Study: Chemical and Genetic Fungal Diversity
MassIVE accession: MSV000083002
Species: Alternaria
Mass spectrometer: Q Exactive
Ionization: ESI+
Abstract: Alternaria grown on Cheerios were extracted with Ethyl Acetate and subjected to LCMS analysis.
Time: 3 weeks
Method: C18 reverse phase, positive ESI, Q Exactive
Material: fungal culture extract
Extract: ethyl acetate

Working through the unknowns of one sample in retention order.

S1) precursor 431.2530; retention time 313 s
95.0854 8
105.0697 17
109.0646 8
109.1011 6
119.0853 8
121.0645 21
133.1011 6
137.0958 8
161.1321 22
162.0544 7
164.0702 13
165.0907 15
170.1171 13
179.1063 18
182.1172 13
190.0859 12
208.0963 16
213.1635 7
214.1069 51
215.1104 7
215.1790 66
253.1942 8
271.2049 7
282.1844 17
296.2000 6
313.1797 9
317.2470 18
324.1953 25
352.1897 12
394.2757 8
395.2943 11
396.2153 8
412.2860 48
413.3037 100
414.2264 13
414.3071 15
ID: Likely formula C24H31NO5 ([M+NH4]+, ion C24H35N2O5+). Confidence 0.80.
Peak formulas, by exact mass: 95.0854 = C7H11+ | 105.0697 = C8H9+ | 109.0646 = C7H9O+ | 109.1011 = C8H13+ | 119.0853 = C9H11+ | 121.0645 = C8H9O+ | 133.1011 = C10H13+ | 137.0958 = C9H13O+ | 161.1321 = C12H17+ | 162.0544 = C9H8NO2+ | 164.0702 = C9H10NO2+ | 165.0907 = C10H13O2+ | 170.1171 = C9H16NO2+ | 179.1063 = C11H15O2+ | 182.1172 = C10H16NO2+ | 190.0859 = C11H12NO2+ | 208.0963 = C11H14NO3+ | 213.1635 = C16H21+ | 214.1069 = C10H16NO4+ | 215.1790 = C16H23+ | 253.1942 = C19H25+ | 271.2049 = C19H27O+ | 282.1844 = C19H24NO+ | 296.2000 = C20H26NO+ | 313.1797 = C20H25O3+ | 317.2470 = C21H33O2+ | 324.1953 = C21H26NO2+ | 352.1897 = C22H26NO3+ loss of C2H9NO2 | 396.2153 = C24H30NO4+ loss of H2O + NH3 | 414.2264 = C24H32NO5+ loss of NH3

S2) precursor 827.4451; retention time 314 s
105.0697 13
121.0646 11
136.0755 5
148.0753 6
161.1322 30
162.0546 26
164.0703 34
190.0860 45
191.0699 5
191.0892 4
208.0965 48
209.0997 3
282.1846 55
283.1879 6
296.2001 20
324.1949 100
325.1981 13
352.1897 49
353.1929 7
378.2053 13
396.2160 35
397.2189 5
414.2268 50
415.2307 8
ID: Ion formula probably C48H63N2O10+. Confidence 0.77.
Peak formulas, by exact mass: 105.0697 = C8H9+ | 121.0646 = C8H9O+ | 136.0755 = C8H10NO+ | 148.0753 = C9H10NO+ | 161.1322 = C12H17+ | 162.0546 = C9H8NO2+ | 164.0703 = C9H10NO2+ | 190.0860 = C11H12NO2+ | 191.0699 = C11H11O3+ | 208.0965 = C11H14NO3+ | 282.1846 = C19H24NO+ | 296.2001 = C20H26NO+ | 324.1949 = C21H26NO2+ | 352.1897 = C22H26NO3+ | 378.2053 = C24H28NO3+ | 396.2160 = C24H30NO4+ | 414.2268 = C24H32NO5+

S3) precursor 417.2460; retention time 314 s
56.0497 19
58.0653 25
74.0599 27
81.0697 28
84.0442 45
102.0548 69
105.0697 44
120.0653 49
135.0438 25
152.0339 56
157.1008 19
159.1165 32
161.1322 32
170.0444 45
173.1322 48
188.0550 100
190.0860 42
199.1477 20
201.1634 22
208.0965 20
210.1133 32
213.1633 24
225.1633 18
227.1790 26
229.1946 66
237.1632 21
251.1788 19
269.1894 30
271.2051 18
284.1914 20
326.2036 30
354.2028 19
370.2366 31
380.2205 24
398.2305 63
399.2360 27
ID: Ion formula probably C24H34NO5+. What was isolated is the M+1 isotope of that ion. Confidence 0.78.

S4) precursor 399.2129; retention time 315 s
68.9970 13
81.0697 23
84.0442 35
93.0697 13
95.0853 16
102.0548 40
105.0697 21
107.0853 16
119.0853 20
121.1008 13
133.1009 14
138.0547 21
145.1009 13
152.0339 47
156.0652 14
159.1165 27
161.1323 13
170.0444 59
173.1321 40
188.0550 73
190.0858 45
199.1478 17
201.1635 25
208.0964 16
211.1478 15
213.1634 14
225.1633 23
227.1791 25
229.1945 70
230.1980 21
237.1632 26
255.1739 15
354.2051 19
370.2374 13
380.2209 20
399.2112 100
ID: Likely formula C22H32O5 ([M+Na]+, ion C22H32NaO5+). This scan alone may not settle the call. Confidence 0.91.
Peak formulas, by exact mass: 68.9970 = C3HO2+ | 81.0697 = C6H9+ | 93.0697 = C7H9+ | 95.0853 = C7H11+ | 105.0697 = C8H9+ | 107.0853 = C8H11+ | 119.0853 = C9H11+ | 121.1008 = C9H13+ | 133.1009 = C10H13+ | 145.1009 = C11H13+ | 159.1165 = C12H15+ | 161.1323 = C12H17+ | 173.1321 = C13H17+ | 199.1478 = C15H19+ | 201.1635 = C15H21+ | 211.1478 = C16H19+ | 213.1634 = C16H21+ | 225.1633 = C17H21+ | 227.1791 = C17H23+ | 229.1945 = C17H25+ | 237.1632 = C18H21+ | 255.1739 = C18H23O+ | 399.2112 = C22H32NaO5+ precursor

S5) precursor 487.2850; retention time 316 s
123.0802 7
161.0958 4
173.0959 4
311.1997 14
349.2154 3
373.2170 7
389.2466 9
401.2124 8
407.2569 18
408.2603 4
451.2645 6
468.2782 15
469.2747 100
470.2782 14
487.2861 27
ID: Mass differences fit H2O to 469.2747. Fragments with one fitting formula: 123.0802 C8H11O+.

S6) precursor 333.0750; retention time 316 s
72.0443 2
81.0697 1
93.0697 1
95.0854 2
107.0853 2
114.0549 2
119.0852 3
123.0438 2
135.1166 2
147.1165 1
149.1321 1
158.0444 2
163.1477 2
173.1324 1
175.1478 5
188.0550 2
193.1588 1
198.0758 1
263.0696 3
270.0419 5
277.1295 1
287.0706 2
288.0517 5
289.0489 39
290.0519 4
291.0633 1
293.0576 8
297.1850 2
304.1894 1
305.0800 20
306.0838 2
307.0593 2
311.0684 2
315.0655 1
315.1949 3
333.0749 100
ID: Likely formula C20H12O5 ([M+H]+, ion C20H13O5+). Confidence 0.75.
Peak formulas, by exact mass: 263.0696 = C17H11O3+ loss of C3H2O2 | 287.0706 = C19H11O3+ loss of CH2O2 | 305.0800 = C19H13O4+ loss of CO | 307.0593 = C18H11O5+ loss of C2H2 | 333.0749 = C20H13O5+ precursor

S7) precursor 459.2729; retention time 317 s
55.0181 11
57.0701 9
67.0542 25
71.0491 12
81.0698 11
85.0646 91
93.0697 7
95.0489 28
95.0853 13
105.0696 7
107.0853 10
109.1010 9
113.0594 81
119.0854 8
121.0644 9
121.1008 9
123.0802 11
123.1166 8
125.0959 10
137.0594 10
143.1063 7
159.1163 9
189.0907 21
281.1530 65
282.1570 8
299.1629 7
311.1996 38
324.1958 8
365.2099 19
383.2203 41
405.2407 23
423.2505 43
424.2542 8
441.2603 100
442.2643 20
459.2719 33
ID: Likely formula C27H38O6 ([M+H]+, ion C27H39O6+). Confidence 0.72.
Peak formulas, by exact mass: 55.0181 = C3H3O+ | 57.0701 = C4H9+ | 67.0542 = C5H7+ | 71.0491 = C4H7O+ | 81.0698 = C6H9+ | 85.0646 = C5H9O+ | 93.0697 = C7H9+ | 95.0489 = C6H7O+ | 95.0853 = C7H11+ | 105.0696 = C8H9+ | 107.0853 = C8H11+ | 109.1010 = C8H13+ | 113.0594 = C6H9O2+ | 119.0854 = C9H11+ | 121.0644 = C8H9O+ | 121.1008 = C9H13+ | 123.0802 = C8H11O+ | 123.1166 = C9H15+ | 125.0959 = C8H13O+ | 137.0594 = C8H9O2+ | 143.1063 = C8H15O2+ | 159.1163 = C12H15+ | 189.0907 = C12H13O2+ | 281.1530 = C19H21O2+ | 299.1629 = C19H23O3+ | 311.1996 = C21H27O2+ | 365.2099 = C24H29O3+ loss of C3H10O3 | 383.2203 = C24H31O4+ loss of C3H8O2 | 405.2407 = C27H33O3+ loss of 3 H2O | 459.2719 = C27H39O6+ precursor

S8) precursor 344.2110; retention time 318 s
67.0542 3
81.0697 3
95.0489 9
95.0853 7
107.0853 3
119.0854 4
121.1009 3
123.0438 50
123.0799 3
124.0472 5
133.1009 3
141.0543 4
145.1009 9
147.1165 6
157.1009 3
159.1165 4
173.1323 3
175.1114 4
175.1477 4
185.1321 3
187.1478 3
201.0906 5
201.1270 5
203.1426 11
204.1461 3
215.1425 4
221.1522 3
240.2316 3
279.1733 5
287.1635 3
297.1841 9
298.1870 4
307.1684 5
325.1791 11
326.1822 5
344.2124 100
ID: Fragments with one fitting formula: 173.1323 C13H17+, 159.1165 C12H15+, 157.1009 C12H13+, 147.1165 C11H15+, 145.1009 C11H13+, 141.0543 C7H9O3+, 133.1009 C10H13+, 123.0799 C8H11O+, 123.0438 C7H7O2+, 121.1009 C9H13+, 119.0854 C9H11+, 107.0853 C8H11+, 95.0853 C7H11+, 95.0489 C6H7O+, 81.0697 C6H9+, 67.0542 C5H7+.

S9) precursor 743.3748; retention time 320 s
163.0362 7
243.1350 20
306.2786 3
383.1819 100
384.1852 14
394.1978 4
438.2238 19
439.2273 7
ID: Ion formula probably C42H56NaO10+. Likely class: Naphthopyrans. Confidence 0.87.
Peak formulas, by exact mass: 163.0362 = C7H8NaO3+ | 243.1350 = C14H20NaO2+ | 383.1819 = C21H28NaO5+ | 438.2238 = C23H34O8+•

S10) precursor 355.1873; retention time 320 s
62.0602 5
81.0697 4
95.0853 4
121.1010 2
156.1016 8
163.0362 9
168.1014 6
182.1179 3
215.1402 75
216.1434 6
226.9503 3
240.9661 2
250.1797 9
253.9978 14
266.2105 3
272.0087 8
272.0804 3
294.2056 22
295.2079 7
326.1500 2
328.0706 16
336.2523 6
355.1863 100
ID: Likely formula C20H28O4 ([M+Na]+, ion C20H28NaO4+). This scan alone may not settle the call. Confidence 0.74.
Peak formulas, by exact mass: 81.0697 = C6H9+ | 95.0853 = C7H11+ | 163.0362 = C7H8NaO3+ | 215.1402 = C13H20NaO+ | 355.1863 = C20H28NaO4+ precursor

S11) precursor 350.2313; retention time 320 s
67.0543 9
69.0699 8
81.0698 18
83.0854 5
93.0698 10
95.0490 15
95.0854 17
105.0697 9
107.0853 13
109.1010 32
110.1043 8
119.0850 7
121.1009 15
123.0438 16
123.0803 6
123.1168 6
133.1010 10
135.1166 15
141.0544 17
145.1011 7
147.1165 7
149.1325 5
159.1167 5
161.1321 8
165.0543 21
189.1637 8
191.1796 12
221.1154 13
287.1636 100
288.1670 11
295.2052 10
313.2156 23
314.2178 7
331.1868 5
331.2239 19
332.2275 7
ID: Ion formula probably C20H32NO4+. Another ion of the same compound would help confirm this. Confidence 0.89.
Peak formulas, by exact mass: 67.0543 = C5H7+ | 69.0699 = C5H9+ | 81.0698 = C6H9+ | 83.0854 = C6H11+ | 93.0698 = C7H9+ | 95.0490 = C6H7O+ | 95.0854 = C7H11+ | 105.0697 = C8H9+ | 107.0853 = C8H11+ | 109.1010 = C8H13+ | 119.0850 = C9H11+ | 121.1009 = C9H13+ | 123.0438 = C7H7O2+ | 123.0803 = C8H11O+ | 123.1168 = C9H15+ | 133.1010 = C10H13+ | 135.1166 = C10H15+ | 141.0544 = C7H9O3+ | 145.1011 = C11H13+ | 147.1165 = C11H15+ | 149.1325 = C11H17+ | 159.1167 = C12H15+ | 161.1321 = C12H17+ | 165.0543 = C9H9O3+ | 189.1637 = C14H21+ | 191.1796 = C14H23+ | 287.1636 = C18H23O3+ loss of C2H9NO

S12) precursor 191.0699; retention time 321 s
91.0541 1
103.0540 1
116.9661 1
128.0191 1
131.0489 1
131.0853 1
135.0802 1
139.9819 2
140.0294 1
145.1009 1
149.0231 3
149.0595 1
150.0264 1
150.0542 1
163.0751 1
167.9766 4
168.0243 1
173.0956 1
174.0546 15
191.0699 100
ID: Probably not a sample metabolite as such: calcium adduct ion, CaC5H15N2O3+. Confidence 0.57.

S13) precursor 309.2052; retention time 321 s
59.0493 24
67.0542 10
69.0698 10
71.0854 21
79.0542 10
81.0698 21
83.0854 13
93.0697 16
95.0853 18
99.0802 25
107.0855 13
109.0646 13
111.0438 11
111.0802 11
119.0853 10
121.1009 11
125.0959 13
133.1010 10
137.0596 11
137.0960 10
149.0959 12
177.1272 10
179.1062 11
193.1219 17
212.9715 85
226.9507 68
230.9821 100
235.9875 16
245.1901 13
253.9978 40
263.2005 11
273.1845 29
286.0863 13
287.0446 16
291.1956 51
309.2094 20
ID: Ion formula probably C18H29O4+. Confidence 0.60.
Peak formulas, by exact mass: 59.0493 = C3H7O+ | 67.0542 = C5H7+ | 69.0698 = C5H9+ | 71.0854 = C5H11+ | 79.0542 = C6H7+ | 81.0698 = C6H9+ | 83.0854 = C6H11+ | 93.0697 = C7H9+ | 95.0853 = C7H11+ | 99.0802 = C6H11O+ | 107.0855 = C8H11+ | 109.0646 = C7H9O+ | 111.0438 = C6H7O2+ | 111.0802 = C7H11O+ | 119.0853 = C9H11+ | 121.1009 = C9H13+ | 125.0959 = C8H13O+ | 133.1010 = C10H13+ | 137.0596 = C8H9O2+ | 137.0960 = C9H13O+ | 149.0959 = C10H13O+ | 177.1272 = C12H17O+ | 179.1062 = C11H15O2+ | 193.1219 = C12H17O2+ | 245.1901 = C17H25O+ loss of CH2O2 + H2O | 263.2005 = C17H27O2+ loss of CH2O2 | 273.1845 = C18H25O2+ loss of 2 H2O | 291.1956 = C18H27O3+ loss of H2O

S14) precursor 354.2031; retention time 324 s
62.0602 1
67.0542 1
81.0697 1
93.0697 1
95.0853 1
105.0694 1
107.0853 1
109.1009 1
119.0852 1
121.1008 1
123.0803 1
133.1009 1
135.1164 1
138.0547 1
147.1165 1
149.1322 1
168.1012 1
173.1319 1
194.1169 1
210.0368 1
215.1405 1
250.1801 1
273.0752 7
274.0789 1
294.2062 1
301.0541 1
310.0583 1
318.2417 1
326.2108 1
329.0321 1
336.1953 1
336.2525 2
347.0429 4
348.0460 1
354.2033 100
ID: Ion formula probably C17H33KNO4+. Another ion of the same compound would help confirm this.

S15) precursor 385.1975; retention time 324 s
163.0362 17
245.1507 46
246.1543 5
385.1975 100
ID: Likely formula C21H30O5 ([M+Na]+, ion C21H30NaO5+). Confidence 0.72.
Ranked candidates for C21H30O5 [M+Na]+: Talarolutin A, CC1CC(=O)C2=C(O1)OC1(C)CCC3C(C)(C)C(O)CC(=O)C3(C)C1C2, p=6% | CC1CC(=O)C2=C(O1)OC1(C)CCC3(O)C(C)(C)CCC(=O)C3(C)C1C2, p=4% | not listed, p=90%
Peak formulas, by exact mass: 163.0362 = C7H8NaO3+ | 245.1507 = C14H22NaO2+ | 385.1975 = C21H30NaO5+ precursor

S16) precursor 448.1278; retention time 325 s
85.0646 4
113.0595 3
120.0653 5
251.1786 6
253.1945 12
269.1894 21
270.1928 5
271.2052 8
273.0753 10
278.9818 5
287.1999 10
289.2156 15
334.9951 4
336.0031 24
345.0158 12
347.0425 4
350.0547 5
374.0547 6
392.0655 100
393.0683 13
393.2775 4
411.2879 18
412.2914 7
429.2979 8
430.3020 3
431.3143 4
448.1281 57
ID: Likely metal adduct ion. Confidence 0.50.
